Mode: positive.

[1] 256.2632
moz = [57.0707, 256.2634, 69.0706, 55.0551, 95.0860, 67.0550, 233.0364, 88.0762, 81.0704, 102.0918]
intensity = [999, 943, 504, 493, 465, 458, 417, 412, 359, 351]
ann = ["C4H9+ (C12H25NO lost)", "C16H34NO+ (precursor)", "C5H9+ (C11H25NO lost)", "C4H7+", "C7H11+ (C9H23NO lost)", "C5H7+ (C11H27NO lost)", "", "C4H10NO+ (C12H24 lost)", "C6H9+ (C10H25NO lost)", "C5H12NO+ (C11H22 lost)"]
Call: Tentatively Palmitamide, CCCCCCCCCCCCCCCC(N)=O or a related isomer (C16H33NO, [M+H]+). (p = 0.57). tR 902 s. Collision energy 55.
Candidates, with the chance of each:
Palmitamide, CCCCCCCCCCCCCCCC(N)=O as [M+H]+, p=38%
hexadec-11-en-2-one, CCCCC=CCCCCCCCCC(C)=O as [M+NH4]+, p=4%
not listed, p=58%

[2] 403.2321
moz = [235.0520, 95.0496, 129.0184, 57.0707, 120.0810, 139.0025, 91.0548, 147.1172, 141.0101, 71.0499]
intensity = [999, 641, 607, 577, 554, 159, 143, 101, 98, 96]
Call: By mass alone: 147.1172 C11H15+, 120.0810 C8H10N+, 95.0496 C6H7O+, 91.0548 C7H7+, 71.0499 C4H7O+. tR 902 s. Collision energy 55.

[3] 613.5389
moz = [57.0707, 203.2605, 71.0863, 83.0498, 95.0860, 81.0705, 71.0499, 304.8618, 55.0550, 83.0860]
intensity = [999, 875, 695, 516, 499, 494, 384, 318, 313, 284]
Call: By mass alone: 95.0860 C7H11+, 83.0860 C6H11+, 83.0498 C5H7O+, 81.0705 C6H9+, 71.0863 C5H11+, 71.0499 C4H7O+. tR 902 s. Collision energy 55.

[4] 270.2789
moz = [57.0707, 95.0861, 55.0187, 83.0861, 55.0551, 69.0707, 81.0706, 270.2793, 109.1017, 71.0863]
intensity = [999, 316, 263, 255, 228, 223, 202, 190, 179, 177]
ann = ["C4H9+", "C7H11+ (C10H25NO lost)", "C3H3O+", "C6H11+ (C11H25NO lost)", "C4H7+", "C5H9+", "C6H9+ (C11H27NO lost)", "C17H36NO+ (precursor)", "C8H13+ (C9H23NO lost)", "C5H11+ (C12H25NO lost)"]
Call: Tentative composition C17H36NO+. (p = 0.79). tR 902 s. Collision energy 55.

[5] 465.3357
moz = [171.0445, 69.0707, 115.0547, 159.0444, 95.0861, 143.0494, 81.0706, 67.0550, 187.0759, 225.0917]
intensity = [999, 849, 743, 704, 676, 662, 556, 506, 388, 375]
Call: By mass alone: 143.0494 C10H7O+, 115.0547 C9H7+, 95.0861 C7H11+, 81.0706 C6H9+. tR 902 s. Collision energy 55.

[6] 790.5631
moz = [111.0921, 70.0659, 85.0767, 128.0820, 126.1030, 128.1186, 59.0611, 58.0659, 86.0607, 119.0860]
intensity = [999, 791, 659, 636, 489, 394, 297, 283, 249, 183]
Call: By mass alone: 128.1186 C6H14N3+, 128.0820 C5H10N3O+, 126.1030 C6H12N3+, 119.0860 C9H11+, 111.0921 C6H11N2+, 86.0607 C4H8NO+, 85.0767 C4H9N2+, 70.0659 C4H8N+, 59.0611 C2H7N2+. tR 903 s. Collision energy 55.

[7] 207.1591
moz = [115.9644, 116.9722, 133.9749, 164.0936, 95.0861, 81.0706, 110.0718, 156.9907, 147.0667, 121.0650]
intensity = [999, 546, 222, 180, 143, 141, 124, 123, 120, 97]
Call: By mass alone: 110.0718 C5H8N3+. tR 902 s. Collision energy 55.

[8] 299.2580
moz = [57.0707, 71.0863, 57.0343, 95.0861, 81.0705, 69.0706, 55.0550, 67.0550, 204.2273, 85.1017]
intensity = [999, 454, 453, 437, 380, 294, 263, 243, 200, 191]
ann = ["C4H9+", "C5H11+", "C3H5O+", "C7H11+", "C6H9+", "C5H9+", "C4H7+", "C5H7+", "", "C6H13+"]
Call: Tentatively the lipid MG 15:0 (C18H36O4, [M+H-H2O]+). (p = 0.51). tR 901 s. Collision energy 55.

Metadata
Species: Bacteroides thetaiotaomicron
Acquired on: Thermo Q-Exactive HF
Material: microbial cells
Treatment: 13C-labelled inulin tracer
Strain: ATCC 29148
Method: Fmoc-derivatization-LC-HRMS
Time: 24 h
Project: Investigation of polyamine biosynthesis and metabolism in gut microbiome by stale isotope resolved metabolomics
